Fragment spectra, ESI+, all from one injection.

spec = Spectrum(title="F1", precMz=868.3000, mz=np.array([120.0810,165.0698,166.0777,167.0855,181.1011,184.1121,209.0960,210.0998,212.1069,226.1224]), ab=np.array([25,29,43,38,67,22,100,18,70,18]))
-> By mass alone: 120.0810 C8H10N+. Elutes at 682 s.

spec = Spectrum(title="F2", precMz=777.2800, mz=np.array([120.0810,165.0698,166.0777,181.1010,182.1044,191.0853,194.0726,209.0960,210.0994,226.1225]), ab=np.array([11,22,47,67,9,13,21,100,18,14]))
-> By mass alone: 120.0810 C8H10N+. Elutes at 692 s.

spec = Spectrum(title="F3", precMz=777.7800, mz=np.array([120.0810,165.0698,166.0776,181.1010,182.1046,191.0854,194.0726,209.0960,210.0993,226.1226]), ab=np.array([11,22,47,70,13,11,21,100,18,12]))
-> By mass alone: 120.0810 C8H10N+. Elutes at 692 s.

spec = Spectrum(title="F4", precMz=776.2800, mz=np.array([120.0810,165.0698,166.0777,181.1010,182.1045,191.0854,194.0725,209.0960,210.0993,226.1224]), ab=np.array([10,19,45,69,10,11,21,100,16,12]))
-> By mass alone: 120.0810 C8H10N+. Elutes at 692 s.

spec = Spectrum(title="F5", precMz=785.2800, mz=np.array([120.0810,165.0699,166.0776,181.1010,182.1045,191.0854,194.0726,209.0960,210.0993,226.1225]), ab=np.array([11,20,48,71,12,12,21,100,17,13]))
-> By mass alone: 120.0810 C8H10N+. Elutes at 692 s.

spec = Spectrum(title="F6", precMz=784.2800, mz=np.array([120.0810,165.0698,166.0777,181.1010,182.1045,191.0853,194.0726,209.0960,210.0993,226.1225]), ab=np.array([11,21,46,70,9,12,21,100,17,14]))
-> By mass alone: 120.0810 C8H10N+. Elutes at 693 s.

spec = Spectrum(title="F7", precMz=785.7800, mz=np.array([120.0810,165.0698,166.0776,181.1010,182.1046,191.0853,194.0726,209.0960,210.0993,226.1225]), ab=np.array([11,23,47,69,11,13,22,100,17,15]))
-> By mass alone: 120.0810 C8H10N+. Elutes at 693 s.

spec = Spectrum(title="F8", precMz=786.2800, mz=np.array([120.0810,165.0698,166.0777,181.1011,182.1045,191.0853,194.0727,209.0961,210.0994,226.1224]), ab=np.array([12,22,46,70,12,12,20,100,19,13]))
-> By mass alone: 120.0810 C8H10N+. Elutes at 695 s.

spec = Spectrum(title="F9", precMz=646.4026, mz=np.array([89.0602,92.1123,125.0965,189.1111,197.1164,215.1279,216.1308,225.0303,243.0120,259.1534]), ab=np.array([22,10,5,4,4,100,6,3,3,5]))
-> Likely formula C29H56O14 ([M+NH4]+, ion C29H60NO14+). A better scan would help confirm this. Elutes at 714 s.
Peaks: 89.0602 = C4H9O2+; 125.0965 = C8H13O+; 215.1279 = C11H19O4+
Possible structures for C29H56O14 [M+NH4]+ (probability): 0.13 O=C(O)CCCCCCCC(=O)OCCOCCOCCOCCOCCOCCOCCOCCOCCOCCO (in silico); 0.87 other

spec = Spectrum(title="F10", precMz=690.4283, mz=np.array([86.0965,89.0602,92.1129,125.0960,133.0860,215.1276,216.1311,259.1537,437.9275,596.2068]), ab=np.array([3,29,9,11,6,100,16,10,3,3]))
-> Likely formula C31H60O15 ([M+NH4]+, ion C31H64NO15+). Elutes at 716 s.

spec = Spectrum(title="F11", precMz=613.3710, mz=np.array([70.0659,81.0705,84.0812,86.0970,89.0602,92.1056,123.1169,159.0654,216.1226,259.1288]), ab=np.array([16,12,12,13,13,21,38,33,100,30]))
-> By mass alone: 123.1169 C9H15+, 89.0602 C4H9O2+, 86.0970 C5H12N+, 84.0812 C5H10N+, 81.0705 C6H9+, 70.0659 C4H8N+. Elutes at 717 s.

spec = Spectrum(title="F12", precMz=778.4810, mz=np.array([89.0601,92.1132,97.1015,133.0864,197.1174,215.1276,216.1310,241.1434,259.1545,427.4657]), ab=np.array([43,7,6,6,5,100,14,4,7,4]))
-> Likely formula C35H68O17 ([M+NH4]+, ion C35H72NO17+). Elutes at 718 s.

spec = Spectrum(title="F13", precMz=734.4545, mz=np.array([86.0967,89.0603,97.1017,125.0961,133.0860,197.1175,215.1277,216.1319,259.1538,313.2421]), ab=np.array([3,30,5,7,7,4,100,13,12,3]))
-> Likely formula C33H64O16 ([M+NH4]+, ion C33H68NO16+). Elutes at 719 s.
Peaks: 89.0603 = C4H9O2+; 97.1017 = C7H13+; 125.0961 = C8H13O+; 133.0860 = C6H13O3+; 215.1277 = C11H19O4+

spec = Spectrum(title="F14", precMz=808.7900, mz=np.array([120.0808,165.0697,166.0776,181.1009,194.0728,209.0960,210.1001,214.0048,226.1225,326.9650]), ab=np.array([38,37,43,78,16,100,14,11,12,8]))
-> Ion formula probably C55H102NO2+. Elutes at 731 s.

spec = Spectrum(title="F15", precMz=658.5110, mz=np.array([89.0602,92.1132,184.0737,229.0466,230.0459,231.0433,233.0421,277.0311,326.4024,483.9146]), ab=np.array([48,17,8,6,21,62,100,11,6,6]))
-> By mass alone: 89.0602 C4H9O2+. Elutes at 773 s.

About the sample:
Organism or sample type: Theonella swinhoei
MS platform: Q Exactive
Preparation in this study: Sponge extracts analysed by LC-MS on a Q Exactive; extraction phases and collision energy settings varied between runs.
Material: sponge tissue
Data set: Theonella swinhoei (white chemotype)
Repository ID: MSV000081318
